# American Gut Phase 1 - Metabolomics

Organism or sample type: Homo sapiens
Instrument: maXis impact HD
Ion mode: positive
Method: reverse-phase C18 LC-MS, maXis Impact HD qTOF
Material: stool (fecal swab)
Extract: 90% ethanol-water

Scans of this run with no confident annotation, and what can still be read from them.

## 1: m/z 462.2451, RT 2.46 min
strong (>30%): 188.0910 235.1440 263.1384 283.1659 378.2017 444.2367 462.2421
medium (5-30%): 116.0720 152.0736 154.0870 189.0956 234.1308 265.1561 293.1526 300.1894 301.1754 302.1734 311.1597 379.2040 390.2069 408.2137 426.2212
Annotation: Ion C20H36N3O9+, likely [M+H]+ of C20H35N3O9; structure open.
Structure candidates for C20H35N3O9 [M+H]+, most likely first: CC(C)CC(NC(=O)C(C)NCC(=O)C(O)C(O)C(O)CO)C(=O)N1CCCC1C(=O)O (in silico): 0.11; CCC(C)C(NC(=O)C(C)NCC(=O)C(O)C(O)C(O)CO)C(=O)N1CCCC1C(=O)O (in silico): 0.04; something else: 0.85
Annotated peaks: 462.2421 = C20H36N3O9+ (precursor); 444.2367 = C20H34N3O8+ loss of H2O; 408.2137 = C20H30N3O6+ loss of 3 H2O; 378.2017 = C19H28N3O5+ loss of CH8O4; 311.1597 = C15H23N2O5+; 301.1754 = C14H25N2O5+; 283.1659 = C14H23N2O4+; 265.1561 = C14H21N2O3+; 235.1440 = C13H19N2O2+; 188.0910 = C8H14NO4+; 154.0870 = C8H12NO2+

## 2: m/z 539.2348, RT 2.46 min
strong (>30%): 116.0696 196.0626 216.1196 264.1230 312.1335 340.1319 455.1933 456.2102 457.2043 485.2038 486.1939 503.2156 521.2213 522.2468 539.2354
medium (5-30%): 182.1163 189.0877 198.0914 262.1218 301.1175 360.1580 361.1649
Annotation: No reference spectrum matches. No confident formula. Mass differences fit 2 H2O to 503.2156, 3 H2O to 485.2038.

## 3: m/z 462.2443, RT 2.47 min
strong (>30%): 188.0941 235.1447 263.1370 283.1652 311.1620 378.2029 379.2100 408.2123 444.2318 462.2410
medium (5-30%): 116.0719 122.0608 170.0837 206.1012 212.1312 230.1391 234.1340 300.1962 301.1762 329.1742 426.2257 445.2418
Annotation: Ion C20H36N3O9+, likely [M+H]+ of C20H35N3O9; structure open.
Structure candidates for C20H35N3O9 [M+H]+, most likely first: CC(C)CC(NC(=O)C(C)NCC(=O)C(O)C(O)C(O)CO)C(=O)N1CCCC1C(=O)O (in silico): 0.11; CCC(C)C(NC(=O)C(C)NCC(=O)C(O)C(O)C(O)CO)C(=O)N1CCCC1C(=O)O (in silico): 0.04; something else: 0.85
Annotated peaks: 462.2410 = C20H36N3O9+ (precursor); 445.2418 = C20H35N3O8+•; 426.2257 = C20H32N3O7+ loss of 2 H2O; 408.2123 = C20H30N3O6+ loss of 3 H2O; 378.2029 = C19H28N3O5+ loss of CH8O4; 329.1742 = C18H23N3O3+•; 311.1620 = C15H23N2O5+; 301.1762 = C14H25N2O5+; 300.1962 = C19H26NO2+; 283.1652 = C14H23N2O4+; 235.1447 = C13H19N2O2+; 234.1340 = C10H20NO5+; 230.1391 = C11H20NO4+; 212.1312 = C14H16N2+•; 188.0941 = C11H12N2O+•; 170.0837 = C11H10N2+•; 122.0608 = C7H8NO+

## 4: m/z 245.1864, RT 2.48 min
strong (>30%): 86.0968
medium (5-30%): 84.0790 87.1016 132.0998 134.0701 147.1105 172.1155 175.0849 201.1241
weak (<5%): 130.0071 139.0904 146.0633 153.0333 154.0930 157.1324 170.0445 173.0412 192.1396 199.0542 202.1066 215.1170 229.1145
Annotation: [M+H]+ of C12H24N2O3; a weak lead is Leucylleucine, CC(C)CC(N)C(=O)NC(CC(C)C)C(=O)O or something close to it. Likely class: Carboxylic acids and derivatives.
Structure candidates for C12H24N2O3 [M+H]+, most likely first: Leucylleucine, CC(C)CC(N)C(=O)NC(CC(C)C)C(=O)O: 0.26; H-Leu-Ile-OH, CCC(C)C(NC(=O)C(N)CC(C)C)C(=O)O: 0.06; 2-[[(2S)-2-amino-4-methylpentanoyl]amino]hexanoic acid, CCCCC(NC(=O)C(N)CC(C)C)C(=O)O: 0.06; H-Ile-Leu-OH, CCC(C)C(N)C(=O)NC(CC(C)C)C(=O)O: 0.03; something else: 0.59
Annotated peaks: 201.1241 = C9H17N2O3+ loss of C3H8; 86.0968 = C5H12N+

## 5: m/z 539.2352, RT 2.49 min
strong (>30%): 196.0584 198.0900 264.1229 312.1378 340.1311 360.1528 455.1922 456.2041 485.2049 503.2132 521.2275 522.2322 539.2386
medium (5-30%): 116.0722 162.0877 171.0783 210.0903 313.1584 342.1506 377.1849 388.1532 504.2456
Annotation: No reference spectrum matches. No confident formula. Mass differences fit 2 H2O to 503.2132, 3 H2O to 485.2049, C6H10O5 to 377.1849.

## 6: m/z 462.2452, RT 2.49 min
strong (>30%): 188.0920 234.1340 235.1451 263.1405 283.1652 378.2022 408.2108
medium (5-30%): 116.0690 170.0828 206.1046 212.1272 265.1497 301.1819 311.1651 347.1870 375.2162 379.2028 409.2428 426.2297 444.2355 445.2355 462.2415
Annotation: Ion C20H36N3O9+, likely [M+H]+ of C20H35N3O9; structure open.
Structure candidates for C20H35N3O9 [M+H]+, most likely first: CC(C)CC(NC(=O)C(C)NCC(=O)C(O)C(O)C(O)CO)C(=O)N1CCCC1C(=O)O (in silico): 0.11; CCC(C)C(NC(=O)C(C)NCC(=O)C(O)C(O)C(O)CO)C(=O)N1CCCC1C(=O)O (in silico): 0.04; something else: 0.85
Annotated peaks: 462.2415 = C20H36N3O9+ (precursor); 444.2355 = C20H34N3O8+ loss of H2O; 378.2022 = C19H28N3O5+ loss of CH8O4; 301.1819 = C19H25O3+; 283.1652 = C14H23N2O4+; 235.1451 = C13H19N2O2+; 234.1340 = C10H20NO5+; 212.1272 = C11H18NO3+; 206.1046 = C11H14N2O2+•; 188.0920 = C8H14NO4+

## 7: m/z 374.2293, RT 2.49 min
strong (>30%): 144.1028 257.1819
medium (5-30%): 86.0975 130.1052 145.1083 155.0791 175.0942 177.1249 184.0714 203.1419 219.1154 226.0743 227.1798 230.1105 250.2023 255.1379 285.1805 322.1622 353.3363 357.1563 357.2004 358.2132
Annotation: Ion formula probably C17H32N3O6+.
Annotated peaks: 357.2004 = C17H29N2O6+ loss of NH3; 285.1805 = C14H25N2O4+ loss of C3H7NO2; 255.1379 = C15H17N3O+•; 250.2023 = C12H28NO4+; 203.1419 = C12H17N3+•; 184.0714 = C7H10N3O3+; 144.1028 = C7H14NO2+; 86.0975 = C5H12N+

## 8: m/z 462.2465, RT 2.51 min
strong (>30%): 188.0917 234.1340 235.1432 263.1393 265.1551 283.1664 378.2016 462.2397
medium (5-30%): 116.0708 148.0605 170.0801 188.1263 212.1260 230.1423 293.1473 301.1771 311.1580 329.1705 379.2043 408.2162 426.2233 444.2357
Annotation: Ion C20H36N3O9+, likely [M+H]+ of C20H35N3O9; structure open.
Structure candidates for C20H35N3O9 [M+H]+, most likely first: CC(C)CC(NC(=O)C(C)NCC(=O)C(O)C(O)C(O)CO)C(=O)N1CCCC1C(=O)O (in silico): 0.11; CCC(C)C(NC(=O)C(C)NCC(=O)C(O)C(O)C(O)CO)C(=O)N1CCCC1C(=O)O (in silico): 0.04; something else: 0.85
Annotated peaks: 462.2397 = C20H36N3O9+ (precursor); 444.2357 = C20H34N3O8+ loss of H2O; 426.2233 = C20H32N3O7+ loss of 2 H2O; 378.2016 = C19H28N3O5+ loss of CH8O4; 329.1705 = C15H25N2O6+; 301.1771 = C14H25N2O5+; 283.1664 = C14H23N2O4+; 265.1551 = C14H21N2O3+; 235.1432 = C13H19N2O2+; 234.1340 = C10H20NO5+; 230.1423 = C14H18N2O+•; 188.0917 = C8H14NO4+; 148.0605 = C5H10NO4+; 116.0708 = C5H10NO2+

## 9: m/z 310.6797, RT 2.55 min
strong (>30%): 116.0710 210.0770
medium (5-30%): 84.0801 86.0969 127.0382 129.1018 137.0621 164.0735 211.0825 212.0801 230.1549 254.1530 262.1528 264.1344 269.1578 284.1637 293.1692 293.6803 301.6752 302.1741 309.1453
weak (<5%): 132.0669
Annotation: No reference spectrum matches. No confident formula. Small ions: 86.0969 C5H12N+, 84.0801 C5H10N+.

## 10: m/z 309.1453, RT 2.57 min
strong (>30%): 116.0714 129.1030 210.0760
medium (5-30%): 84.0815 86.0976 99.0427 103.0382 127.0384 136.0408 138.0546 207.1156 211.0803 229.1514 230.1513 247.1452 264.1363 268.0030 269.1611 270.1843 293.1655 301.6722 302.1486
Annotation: Ion C15H21N2O5+, likely [M+H]+ of C15H20N2O5; structure open. A better scan would help confirm this.
Annotated peaks: 247.1452 = C14H19N2O2+ loss of CH2O3; 210.0760 = C10H12NO4+ loss of C5H9NO; 138.0546 = C7H8NO2+; 129.1030 = C6H13N2O+; 127.0384 = C6H7O3+; 116.0714 = C5H10NO2+; 103.0382 = C4H7O3+; 84.0815 = C5H10N+

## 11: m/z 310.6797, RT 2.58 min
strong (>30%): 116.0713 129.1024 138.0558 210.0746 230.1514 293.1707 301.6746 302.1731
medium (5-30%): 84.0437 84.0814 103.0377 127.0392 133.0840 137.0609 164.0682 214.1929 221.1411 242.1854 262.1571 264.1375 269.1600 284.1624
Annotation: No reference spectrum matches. No confident formula. Small ions: 84.0814 C5H10N+, 84.0437 C4H6NO+. Often a marker: 84.0437 (glutamate or glutamine fragment); isomers are possible.

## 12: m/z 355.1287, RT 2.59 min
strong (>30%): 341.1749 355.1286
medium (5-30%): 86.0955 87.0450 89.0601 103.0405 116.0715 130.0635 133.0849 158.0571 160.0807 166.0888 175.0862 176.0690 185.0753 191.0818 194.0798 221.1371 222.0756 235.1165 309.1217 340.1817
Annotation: Ion formula probably C19H19N2O5+.

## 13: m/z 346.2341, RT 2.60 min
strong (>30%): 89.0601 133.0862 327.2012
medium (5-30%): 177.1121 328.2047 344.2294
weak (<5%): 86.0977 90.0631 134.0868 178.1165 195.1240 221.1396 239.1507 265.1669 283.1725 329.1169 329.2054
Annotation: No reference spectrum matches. No confident formula. Small ions: 133.0862 C6H13O3+, 89.0601 C4H9O2+. Often a marker: 133.0862 (polyethylene glycol unit), 89.0601 (polyethylene glycol unit); isomers are possible.

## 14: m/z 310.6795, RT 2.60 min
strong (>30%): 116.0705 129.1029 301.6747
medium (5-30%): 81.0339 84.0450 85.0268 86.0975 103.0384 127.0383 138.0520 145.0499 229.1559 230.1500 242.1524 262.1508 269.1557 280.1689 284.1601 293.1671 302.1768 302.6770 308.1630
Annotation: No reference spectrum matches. No confident formula. Small ions: 103.0384 C4H7O3+, 86.0975 C5H12N+, 84.0450 C4H6NO+, 81.0339 C5H5O+. Often a marker: 86.0975 (leucine or isoleucine immonium); isomers are possible.

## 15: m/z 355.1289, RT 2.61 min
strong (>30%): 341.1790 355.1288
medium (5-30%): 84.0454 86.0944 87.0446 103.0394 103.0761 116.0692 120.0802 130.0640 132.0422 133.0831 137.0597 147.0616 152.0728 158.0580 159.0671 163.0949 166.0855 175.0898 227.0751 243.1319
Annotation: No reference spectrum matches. No confident formula. Small ions: 120.0802 C8H10N+, 103.0761 C5H11O2+, 103.0394 C4H7O3+, 87.0446 C4H7O2+, 84.0454 C4H6NO+. Often a marker: 84.0454 (glutamate or glutamine fragment); isomers are possible.
